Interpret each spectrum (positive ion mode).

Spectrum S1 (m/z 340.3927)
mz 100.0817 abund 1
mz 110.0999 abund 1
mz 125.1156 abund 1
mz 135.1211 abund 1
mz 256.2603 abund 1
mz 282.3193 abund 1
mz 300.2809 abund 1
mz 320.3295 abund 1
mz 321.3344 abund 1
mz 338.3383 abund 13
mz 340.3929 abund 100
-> Tentative composition C23H50N+. This scan alone may not settle the call. tR 9.1 min.

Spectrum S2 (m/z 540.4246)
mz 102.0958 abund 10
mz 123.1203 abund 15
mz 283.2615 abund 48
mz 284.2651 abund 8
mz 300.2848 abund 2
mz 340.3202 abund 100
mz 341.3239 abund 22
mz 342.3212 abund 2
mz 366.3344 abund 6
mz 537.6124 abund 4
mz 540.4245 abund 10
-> Tentative composition C31H58NO6+. This scan alone may not settle the call. tR 6.9 min.

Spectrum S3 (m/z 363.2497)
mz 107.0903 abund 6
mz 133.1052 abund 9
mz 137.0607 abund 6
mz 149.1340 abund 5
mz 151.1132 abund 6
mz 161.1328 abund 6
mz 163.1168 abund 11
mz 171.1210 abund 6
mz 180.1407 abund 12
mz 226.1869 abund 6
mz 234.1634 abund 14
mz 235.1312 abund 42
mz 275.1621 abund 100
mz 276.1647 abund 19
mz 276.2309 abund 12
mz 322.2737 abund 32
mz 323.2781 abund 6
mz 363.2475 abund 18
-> Tentative composition C20H36NaO4+. tR 7.2 min.
Assigned peaks: 275.1621: C15H24NaO3+ loss of C5H12O; 235.1312: C12H20NaO3+; 161.1328: C12H17+; 151.1132: C10H15O+; 149.1340: C11H17+; 137.0607: C8H9O2+

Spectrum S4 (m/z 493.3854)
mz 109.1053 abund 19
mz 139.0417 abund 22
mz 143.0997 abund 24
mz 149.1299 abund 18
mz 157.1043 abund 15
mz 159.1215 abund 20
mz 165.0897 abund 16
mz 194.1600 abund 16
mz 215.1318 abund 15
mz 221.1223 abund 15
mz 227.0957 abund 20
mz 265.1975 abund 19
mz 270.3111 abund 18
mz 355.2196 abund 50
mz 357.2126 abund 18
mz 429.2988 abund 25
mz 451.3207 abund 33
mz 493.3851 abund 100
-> Ion formula C28H54NaO5+; adduct and structure open. Another ion of the same compound would help confirm this. Much of the strong signal is not assigned to this ion. tR 7.9 min.

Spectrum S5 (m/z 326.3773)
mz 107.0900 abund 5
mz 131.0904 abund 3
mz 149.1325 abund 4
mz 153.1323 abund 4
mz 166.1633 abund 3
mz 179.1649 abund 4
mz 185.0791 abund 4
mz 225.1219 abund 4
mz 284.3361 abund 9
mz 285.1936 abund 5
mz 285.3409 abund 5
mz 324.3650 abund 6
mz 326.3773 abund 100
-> Tentative composition C22H48N+. This scan alone may not settle the call. tR 8.3 min.

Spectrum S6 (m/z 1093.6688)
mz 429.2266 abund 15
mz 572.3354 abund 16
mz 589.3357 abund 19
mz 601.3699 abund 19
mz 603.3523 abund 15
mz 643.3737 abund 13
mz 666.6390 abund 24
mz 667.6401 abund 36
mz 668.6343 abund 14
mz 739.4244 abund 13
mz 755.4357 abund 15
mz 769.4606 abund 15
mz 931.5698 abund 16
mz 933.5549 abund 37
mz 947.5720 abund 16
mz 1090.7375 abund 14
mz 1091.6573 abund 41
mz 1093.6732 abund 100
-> Tentative composition C61H99NaO13P+. Another ion of the same compound would help confirm this. tR 7.7 min.
Assigned peaks: 1093.6732: C61H99NaO13P+ (precursor); 666.6390: C46H82O2+•

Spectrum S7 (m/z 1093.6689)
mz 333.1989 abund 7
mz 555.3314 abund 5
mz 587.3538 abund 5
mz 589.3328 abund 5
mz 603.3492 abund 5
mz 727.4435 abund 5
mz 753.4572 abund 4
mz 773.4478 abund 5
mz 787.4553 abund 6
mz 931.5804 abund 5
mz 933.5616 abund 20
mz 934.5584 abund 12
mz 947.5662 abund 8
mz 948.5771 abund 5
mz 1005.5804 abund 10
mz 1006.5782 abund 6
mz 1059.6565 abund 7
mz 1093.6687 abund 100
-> Tentatively the lipid PI 52:10 (C61H99O13P, [M+Na]+). Another ion of the same compound would help confirm this. tR 7.6 min.
Assigned peaks: 1093.6687: C61H99NaO13P+ (precursor); 933.5616: C53H83NaO10P+; 931.5804: C52H84O12P+

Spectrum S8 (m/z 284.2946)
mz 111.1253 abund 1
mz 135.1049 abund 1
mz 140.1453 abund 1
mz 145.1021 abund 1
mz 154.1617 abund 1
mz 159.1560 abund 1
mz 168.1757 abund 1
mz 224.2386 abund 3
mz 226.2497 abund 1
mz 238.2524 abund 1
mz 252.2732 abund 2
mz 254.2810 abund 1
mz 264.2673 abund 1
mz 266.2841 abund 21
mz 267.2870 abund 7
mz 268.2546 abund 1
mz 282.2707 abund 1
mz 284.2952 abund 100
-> Likely formula C18H37NO ([M+H]+, ion C18H38NO+). tR 8.4 min.
Assigned peaks: 284.2952: C18H38NO+ (precursor); 266.2841: C18H36N+ loss of H2O; 224.2386: C15H30N+ loss of C3H8O; 168.1757: C11H22N+

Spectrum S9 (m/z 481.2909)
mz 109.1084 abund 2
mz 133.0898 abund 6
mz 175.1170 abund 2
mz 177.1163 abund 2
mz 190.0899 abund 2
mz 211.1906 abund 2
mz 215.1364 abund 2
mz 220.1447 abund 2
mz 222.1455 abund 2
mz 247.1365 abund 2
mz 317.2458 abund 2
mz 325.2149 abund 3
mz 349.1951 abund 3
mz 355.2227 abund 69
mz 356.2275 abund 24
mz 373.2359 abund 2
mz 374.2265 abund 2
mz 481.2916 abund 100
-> Tentative composition C28H42NaO5+. This scan alone may not settle the call. tR 7.3 min.

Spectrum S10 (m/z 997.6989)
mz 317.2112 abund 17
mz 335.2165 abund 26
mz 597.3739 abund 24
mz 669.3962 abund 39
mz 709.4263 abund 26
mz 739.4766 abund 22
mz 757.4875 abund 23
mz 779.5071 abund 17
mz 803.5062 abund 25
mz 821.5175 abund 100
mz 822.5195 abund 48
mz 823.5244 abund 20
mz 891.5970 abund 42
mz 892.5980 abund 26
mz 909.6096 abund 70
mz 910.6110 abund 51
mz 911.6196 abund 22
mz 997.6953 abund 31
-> Tentative composition C61H99NaO7P+. Another ion of the same compound would help confirm this. tR 9.1 min.

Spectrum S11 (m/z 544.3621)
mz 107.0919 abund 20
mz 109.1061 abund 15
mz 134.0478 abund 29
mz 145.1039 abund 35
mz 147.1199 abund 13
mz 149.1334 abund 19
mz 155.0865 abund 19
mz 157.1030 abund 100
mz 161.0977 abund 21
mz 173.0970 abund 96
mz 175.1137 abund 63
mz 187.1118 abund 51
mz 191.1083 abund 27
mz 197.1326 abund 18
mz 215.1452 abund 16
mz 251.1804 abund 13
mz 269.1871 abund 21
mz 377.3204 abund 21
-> Tentative composition C32H50NO6+. tR 6.7 min.
Assigned peaks: 377.3204: C28H41+; 251.1804: C19H23+; 215.1452: C15H19O+; 197.1326: C15H17+; 191.1083: C12H15O2+; 187.1118: C13H15O+; 175.1137: C12H15O+; 173.0970: C12H13O+; 161.0977: C11H13O+; 157.1030: C12H13+; 155.0865: C12H11+; 149.1334: C11H17+

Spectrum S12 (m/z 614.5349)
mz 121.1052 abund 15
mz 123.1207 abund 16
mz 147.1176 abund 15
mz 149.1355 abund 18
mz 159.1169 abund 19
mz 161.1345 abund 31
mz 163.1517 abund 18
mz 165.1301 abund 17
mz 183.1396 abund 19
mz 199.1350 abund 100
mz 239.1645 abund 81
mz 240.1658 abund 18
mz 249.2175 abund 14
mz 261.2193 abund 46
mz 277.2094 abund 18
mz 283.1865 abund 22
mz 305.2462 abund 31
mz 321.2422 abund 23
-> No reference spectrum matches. No confident formula. Fragments with one fitting formula: 159.1169 C12H15+, 147.1176 C11H15+. tR 8.9 min.

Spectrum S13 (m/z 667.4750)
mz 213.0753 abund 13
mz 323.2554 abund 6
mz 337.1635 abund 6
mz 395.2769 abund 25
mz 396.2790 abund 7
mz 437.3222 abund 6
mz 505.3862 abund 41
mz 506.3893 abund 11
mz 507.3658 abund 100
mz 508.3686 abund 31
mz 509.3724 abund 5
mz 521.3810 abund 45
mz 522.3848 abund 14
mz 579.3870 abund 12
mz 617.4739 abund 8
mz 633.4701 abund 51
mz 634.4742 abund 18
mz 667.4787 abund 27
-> Likely formula C36H68O9 ([M+Na]+, ion C36H68NaO9+). tR 8.2 min.
Assigned peaks: 667.4787: C36H68NaO9+ (precursor); 579.3870: C31H56NaO8+ loss of C5H12O; 521.3810: C29H54NaO6+; 507.3658: C28H52NaO6+; 505.3862: C29H54NaO5+; 395.2769: C21H40NaO5+; 337.1635: C16H26NaO6+; 323.2554: C18H36NaO3+; 213.0753: C8H14NaO5+

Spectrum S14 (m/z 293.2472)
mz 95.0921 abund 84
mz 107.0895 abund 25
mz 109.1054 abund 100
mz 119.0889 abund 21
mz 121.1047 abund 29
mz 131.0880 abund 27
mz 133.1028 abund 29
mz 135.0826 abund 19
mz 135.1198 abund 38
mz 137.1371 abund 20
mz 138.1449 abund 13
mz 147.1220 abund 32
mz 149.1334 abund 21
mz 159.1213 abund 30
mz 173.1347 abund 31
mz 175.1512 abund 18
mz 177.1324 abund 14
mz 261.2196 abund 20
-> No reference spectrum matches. No confident formula. Fragments with one fitting formula: 149.1334 C11H17+, 133.1028 C10H13+. tR 7.0 min.

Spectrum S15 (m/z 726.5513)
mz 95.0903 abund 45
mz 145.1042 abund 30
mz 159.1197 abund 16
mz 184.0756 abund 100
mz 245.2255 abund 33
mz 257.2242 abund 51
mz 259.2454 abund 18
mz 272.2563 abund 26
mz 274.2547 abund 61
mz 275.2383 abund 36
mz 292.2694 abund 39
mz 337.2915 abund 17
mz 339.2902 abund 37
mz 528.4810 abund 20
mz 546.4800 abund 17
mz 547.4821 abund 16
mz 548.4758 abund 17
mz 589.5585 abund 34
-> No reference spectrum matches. No confident formula. tR 8.1 min.

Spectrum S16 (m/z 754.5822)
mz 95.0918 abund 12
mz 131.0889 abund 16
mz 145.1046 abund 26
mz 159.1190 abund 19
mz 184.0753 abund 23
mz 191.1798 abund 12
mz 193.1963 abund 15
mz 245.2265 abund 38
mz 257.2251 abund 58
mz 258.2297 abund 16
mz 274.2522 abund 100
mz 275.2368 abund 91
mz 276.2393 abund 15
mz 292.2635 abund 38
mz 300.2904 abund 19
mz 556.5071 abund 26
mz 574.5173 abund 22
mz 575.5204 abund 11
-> Likely formula C43H79NO9 ([M+H]+, ion C43H80NO9+). Likely class: Sphingolipids. tR 8.5 min.
Assigned peaks: 575.5204: C41H67O+; 300.2904: C18H38NO2+; 292.2635: C19H34NO+; 275.2368: C19H31O+; 245.2265: C18H29+; 193.1963: C14H25+; 191.1798: C14H23+

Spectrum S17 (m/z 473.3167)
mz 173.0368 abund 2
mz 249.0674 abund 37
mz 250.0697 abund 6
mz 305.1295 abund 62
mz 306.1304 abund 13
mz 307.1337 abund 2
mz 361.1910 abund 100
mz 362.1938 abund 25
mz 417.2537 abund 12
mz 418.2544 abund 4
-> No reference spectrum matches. Tentative formulas, best first: C31H41N2O2+, score 0.11. tR 8.5 min.

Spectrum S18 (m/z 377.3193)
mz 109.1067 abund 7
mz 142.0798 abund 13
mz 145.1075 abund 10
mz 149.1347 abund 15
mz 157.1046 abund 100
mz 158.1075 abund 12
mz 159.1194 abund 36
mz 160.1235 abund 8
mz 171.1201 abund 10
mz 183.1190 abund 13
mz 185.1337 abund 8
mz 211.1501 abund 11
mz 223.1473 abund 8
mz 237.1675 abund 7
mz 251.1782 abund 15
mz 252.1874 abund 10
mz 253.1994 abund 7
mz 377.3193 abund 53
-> Ion formula C28H41+; adduct and structure open. This scan alone may not settle the call. Much of the strong signal is not assigned to this ion. tR 8.2 min.

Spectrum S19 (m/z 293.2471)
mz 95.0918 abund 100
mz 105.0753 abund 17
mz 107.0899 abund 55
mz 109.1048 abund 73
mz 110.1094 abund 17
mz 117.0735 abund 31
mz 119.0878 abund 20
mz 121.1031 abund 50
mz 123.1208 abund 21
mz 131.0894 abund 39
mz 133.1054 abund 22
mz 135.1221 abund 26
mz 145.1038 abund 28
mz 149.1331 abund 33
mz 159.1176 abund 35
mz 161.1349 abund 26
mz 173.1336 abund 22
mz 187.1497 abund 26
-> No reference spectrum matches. No confident formula. Fragments with one fitting formula: 149.1331 C11H17+. tR 6.9 min.

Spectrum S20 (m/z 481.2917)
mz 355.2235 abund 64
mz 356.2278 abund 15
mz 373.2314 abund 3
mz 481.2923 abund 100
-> Tentative composition C28H42NaO5+. This scan alone may not settle the call. tR 7.3 min.

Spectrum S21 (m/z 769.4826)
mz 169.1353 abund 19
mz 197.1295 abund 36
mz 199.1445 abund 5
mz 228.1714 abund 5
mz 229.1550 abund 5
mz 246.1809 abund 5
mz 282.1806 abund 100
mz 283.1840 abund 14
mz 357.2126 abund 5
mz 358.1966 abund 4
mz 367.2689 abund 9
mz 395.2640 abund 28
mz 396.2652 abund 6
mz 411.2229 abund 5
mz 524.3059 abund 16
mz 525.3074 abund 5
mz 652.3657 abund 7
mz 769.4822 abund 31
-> Tentative composition C36H65N8O10+. tR 6.7 min.
Assigned peaks: 769.4822: C36H65N8O10+ (precursor); 652.3657: C30H50N7O9+; 524.3059: C20H42N7O9+; 229.1550: C11H21N2O3+; 228.1714: C11H22N3O2+; 199.1445: C10H19N2O2+; 197.1295: C10H17N2O2+; 169.1353: C9H17N2O+

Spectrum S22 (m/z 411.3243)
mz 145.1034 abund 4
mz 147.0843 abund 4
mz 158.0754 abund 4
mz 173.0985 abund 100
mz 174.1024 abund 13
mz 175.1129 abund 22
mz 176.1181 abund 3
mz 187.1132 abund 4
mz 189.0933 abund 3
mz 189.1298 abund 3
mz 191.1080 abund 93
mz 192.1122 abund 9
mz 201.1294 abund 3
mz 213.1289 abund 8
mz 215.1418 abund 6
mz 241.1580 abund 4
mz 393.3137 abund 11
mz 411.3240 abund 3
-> Ion formula C28H43O2+; adduct and structure open. This scan alone may not settle the call. tR 7.8 min.

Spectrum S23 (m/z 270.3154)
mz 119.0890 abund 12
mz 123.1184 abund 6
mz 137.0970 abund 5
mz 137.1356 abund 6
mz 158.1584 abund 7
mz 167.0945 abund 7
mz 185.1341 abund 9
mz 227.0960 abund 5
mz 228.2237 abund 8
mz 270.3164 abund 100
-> Tentative composition C18H40N+. tR 6.8 min.

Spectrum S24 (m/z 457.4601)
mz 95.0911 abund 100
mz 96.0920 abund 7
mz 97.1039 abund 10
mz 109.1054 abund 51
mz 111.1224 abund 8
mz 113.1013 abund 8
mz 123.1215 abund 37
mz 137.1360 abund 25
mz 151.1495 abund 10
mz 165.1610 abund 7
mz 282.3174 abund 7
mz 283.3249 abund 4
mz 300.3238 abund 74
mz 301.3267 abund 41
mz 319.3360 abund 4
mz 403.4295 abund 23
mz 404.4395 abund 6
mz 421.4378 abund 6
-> Tentative composition C29H61O3+. Another ion of the same compound would help confirm this. Much of the strong signal is not assigned to this ion. tR 9.0 min.

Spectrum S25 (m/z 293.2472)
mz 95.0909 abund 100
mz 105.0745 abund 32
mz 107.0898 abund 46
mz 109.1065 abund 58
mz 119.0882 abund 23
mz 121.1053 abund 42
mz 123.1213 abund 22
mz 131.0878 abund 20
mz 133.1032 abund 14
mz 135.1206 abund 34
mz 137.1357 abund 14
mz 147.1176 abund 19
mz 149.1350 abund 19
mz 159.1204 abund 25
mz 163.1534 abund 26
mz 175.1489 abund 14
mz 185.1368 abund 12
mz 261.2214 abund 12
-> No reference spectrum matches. No confident formula. Fragments with one fitting formula: 147.1176 C11H15+. tR 7.0 min.

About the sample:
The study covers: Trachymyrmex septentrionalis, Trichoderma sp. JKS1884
Instrument: maXis
Study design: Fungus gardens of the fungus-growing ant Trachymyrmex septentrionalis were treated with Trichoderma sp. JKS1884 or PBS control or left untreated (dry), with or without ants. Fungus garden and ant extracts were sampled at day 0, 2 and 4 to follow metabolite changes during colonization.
Treatment: Trichoderma sp. JKS1884
Material: fungus garden
Extract: dichloromethane:methanol 2:1
Time: day 4
Project: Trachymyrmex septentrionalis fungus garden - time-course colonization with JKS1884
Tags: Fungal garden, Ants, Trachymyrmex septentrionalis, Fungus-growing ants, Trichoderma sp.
